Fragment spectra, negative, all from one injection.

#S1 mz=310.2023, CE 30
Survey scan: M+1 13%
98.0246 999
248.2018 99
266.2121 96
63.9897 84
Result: Best ion formula, uncertain: C17H28NO4-. Retention time: 21.3 min.
Assigned peaks: 98.0246 C4H4NO2-; 248.2018 C16H26NO-; 266.2121 C16H28NO2-

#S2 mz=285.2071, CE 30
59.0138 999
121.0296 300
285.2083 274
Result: Best ion formula, uncertain: C16H29O4-. The spectrum may be mixed. Retention time: 21.4 min.
Assigned peaks: 59.0138 C2H3O2-; 121.0296 C7H5O2-; 285.2083 C16H29O4- (precursor)

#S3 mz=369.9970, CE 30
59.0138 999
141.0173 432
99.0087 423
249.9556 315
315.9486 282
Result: Best ion formula, uncertain: C13H6F6NO3S-. This scan alone may not settle the call. The spectrum may be mixed. Retention time: 21.4 min.
Assigned peaks: 59.0138 C2H3O2-
Structure candidates for C13H7F6NO3S [M-H]-, most likely first: 21% Batabulin, COc1ccc(NS(=O)(=O)c2c(F)c(F)c(F)c(F)c2F)cc1F; 79% other

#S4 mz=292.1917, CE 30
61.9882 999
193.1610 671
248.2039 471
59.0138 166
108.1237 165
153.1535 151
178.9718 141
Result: The ion is C17H26NO3-. This scan alone may not settle the call. The spectrum may be mixed. Retention time: 21.4 min.

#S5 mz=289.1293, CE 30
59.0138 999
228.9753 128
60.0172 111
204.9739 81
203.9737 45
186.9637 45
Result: Best ion formula, uncertain: C13H21O7-. Another ion of the same compound would help confirm this. The spectrum may be mixed. Retention time: 21.4 min.
Assigned peaks: 59.0138 C2H3O2-

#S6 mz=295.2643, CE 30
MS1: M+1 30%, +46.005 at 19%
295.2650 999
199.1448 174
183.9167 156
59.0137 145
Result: Best ion formula, uncertain: C19H35O2-. This scan alone may not settle the call. Retention time: 21.3 min.

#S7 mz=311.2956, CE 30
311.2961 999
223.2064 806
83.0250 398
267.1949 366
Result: Best ion formula, uncertain: C20H39O2-. The spectrum may be mixed. Retention time: 21.4 min.
Assigned peaks: 223.2064 C15H27O-; 311.2961 C20H39O2- (precursor)

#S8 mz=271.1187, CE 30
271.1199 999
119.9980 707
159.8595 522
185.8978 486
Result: The ion is C13H19O6-. This scan alone may not settle the call. The spectrum may be mixed. Retention time: 21.3 min.

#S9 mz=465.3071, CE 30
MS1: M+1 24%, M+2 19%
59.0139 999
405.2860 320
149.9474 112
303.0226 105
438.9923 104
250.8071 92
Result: Precursor loses C2H4O2 to 405.2860. Formula candidates: C23H45O9-, score 0.43. Retention time: 21.4 min.

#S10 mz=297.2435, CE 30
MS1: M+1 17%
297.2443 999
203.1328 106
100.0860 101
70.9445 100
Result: Best ion formula, uncertain: C18H33O3-. Retention time: 21.4 min.

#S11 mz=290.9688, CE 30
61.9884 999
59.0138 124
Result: Formula candidates: C8H5Cl2N4O4-, score 0.08. Retention time: 21.4 min.

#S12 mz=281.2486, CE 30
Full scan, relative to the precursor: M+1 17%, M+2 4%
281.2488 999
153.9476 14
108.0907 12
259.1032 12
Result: Best ion formula, uncertain: C18H33O2-. May be an in-source fragment. Retention time: 21.4 min.

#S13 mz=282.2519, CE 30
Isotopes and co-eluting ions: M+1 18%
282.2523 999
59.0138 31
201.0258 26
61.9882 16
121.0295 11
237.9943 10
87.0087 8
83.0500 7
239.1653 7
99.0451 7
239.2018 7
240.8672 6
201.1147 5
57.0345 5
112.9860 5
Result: Unassigned. Retention time: 21.4 min.

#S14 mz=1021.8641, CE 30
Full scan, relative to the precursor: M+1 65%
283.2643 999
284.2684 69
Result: Tentatively Sorbitan tristearate, CCCCCCCCCCCCCCCCCC(=O)OCC(OC(=O)CCCCCCCCCCCCCCCCC)C1OCC(O)C1OC(=O)CCCCCCCCCCCCCCCCC or a related isomer (C60H114O8, [M+CH3COO]-). Retention time: 21.4 min.
Assigned peaks: 283.2643 C18H35O2-
Structure candidates for C60H114O8 [M+CH3COO]-, most likely first: 20% Sorbitan tristearate, CCCCCCCCCCCCCCCCCC(=O)OCC(OC(=O)CCCCCCCCCCCCCCCCC)C1OCC(O)C1OC(=O)CCCCCCCCCCCCCCCCC; 80% other

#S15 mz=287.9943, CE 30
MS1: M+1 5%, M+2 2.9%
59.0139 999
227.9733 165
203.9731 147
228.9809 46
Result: Precursor loses C2H4O2 to 227.9733. Formula candidates: C8H8N3O5P2-, score 0.66. Top candidate: [M-H]- of C8H9N3O5P2. If C8H8N3O5P2-: main product ions: 227.9733 C6H4N3O3P2-, 203.9731 C4H4N3O3P2-, 59.0139 C2H3O2-. Retention time: 21.4 min.

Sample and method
Organism or sample type: Caenorhabditis elegans
MS platform: Thermo Orbitrap ID-X Tribrid
Sample: medium: NGM plates with OP50, 51 mM NaCl; method: negative mode lipidomics, C18; material: whole worms (day 1 adults); genotype: osm-8(dr170) mutant; time: day 1 adult; chromatography: Reversed phase; Thermo Accucore Vanquish C18+ UHPLC (100 x 2.1mm, 1.5um)
Study: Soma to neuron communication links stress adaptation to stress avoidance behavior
